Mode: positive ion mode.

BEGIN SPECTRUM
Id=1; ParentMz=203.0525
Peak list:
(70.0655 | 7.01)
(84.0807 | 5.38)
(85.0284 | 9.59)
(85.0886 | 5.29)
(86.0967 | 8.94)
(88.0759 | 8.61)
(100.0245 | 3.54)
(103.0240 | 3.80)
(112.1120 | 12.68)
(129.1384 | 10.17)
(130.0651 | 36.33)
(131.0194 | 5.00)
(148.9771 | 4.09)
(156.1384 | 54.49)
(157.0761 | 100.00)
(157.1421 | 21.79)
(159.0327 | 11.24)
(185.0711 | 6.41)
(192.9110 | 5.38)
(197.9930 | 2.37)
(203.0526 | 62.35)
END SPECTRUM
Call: Tentative composition C6H12NaO6+. This scan alone may not settle the call. Some main peaks are unassigned, so the spectrum may be mixed. Observed at 175 s.

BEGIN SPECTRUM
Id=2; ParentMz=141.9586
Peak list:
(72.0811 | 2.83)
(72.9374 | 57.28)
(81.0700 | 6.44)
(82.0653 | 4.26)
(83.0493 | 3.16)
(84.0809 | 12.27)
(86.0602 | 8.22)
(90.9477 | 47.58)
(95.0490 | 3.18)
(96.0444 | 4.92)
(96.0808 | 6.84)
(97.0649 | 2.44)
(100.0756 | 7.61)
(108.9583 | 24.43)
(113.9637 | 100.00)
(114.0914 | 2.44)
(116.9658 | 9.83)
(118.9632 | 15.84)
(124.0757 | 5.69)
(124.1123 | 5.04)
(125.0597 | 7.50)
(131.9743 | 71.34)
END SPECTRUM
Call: Likely inorganic or metal-containing ion. Observed at 176 s.

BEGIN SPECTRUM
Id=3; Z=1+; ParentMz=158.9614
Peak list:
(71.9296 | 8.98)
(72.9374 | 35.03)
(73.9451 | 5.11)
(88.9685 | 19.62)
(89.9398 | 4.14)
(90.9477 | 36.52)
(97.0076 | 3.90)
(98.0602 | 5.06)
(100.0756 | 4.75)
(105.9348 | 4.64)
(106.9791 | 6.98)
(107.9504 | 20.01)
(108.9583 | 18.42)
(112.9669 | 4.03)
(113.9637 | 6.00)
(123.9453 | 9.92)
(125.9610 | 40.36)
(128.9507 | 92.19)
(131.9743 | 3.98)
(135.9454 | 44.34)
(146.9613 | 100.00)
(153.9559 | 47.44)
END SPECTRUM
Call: Likely inorganic or metal-containing ion. Observed at 176 s.

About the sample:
Organism or sample type: Penicillium
MS platform: Q Exactive
Material: fungal Filtrate
Extract: methanol-water (1:1)
Method: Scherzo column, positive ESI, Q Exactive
Title: Tomato Endophyte Positive Mode
Tags: Tomato, Endophyte
